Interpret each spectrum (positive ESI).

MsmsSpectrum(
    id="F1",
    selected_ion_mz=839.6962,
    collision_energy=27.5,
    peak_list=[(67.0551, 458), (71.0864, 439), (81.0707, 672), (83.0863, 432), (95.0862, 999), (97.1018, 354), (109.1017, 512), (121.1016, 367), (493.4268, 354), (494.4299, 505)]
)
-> Best ion formula, uncertain: C53H92NO6+. Retention 994 s.

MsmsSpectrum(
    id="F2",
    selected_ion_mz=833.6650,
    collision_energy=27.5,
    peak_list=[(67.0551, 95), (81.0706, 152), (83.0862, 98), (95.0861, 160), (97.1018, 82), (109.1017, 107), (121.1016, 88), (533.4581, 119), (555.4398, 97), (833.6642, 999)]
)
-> Best ion formula, uncertain: C52H90NaO6+. Retention 1027 s.
Assigned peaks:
67.0551 = C5H7+
81.0706 = C6H9+
83.0862 = C6H11+
95.0861 = C7H11+
97.1018 = C7H13+
109.1017 = C8H13+
555.4398 = C34H60NaO4+
833.6642 = precursor

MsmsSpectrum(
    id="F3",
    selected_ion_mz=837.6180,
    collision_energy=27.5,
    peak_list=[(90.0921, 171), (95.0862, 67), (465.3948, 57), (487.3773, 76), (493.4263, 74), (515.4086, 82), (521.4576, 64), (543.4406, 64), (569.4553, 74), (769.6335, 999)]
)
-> By mass alone: 95.0862 C7H11+, 90.0921 C4H12NO+. Retention 1034 s.

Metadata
Organism or sample type: Homo sapiens
Instrument: Thermo Q Exactive Orbitrap
Preparation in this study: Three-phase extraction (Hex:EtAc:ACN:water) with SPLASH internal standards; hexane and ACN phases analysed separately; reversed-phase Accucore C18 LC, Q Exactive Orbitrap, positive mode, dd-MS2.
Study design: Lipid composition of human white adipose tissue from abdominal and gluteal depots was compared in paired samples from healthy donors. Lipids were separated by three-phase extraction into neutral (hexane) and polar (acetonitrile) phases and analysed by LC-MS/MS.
Material: adipose tissue
Extract: hexane phase (neutral lipids)
Clinical group: healthy
This injection: sample source: Gluteal WAT
Dataset: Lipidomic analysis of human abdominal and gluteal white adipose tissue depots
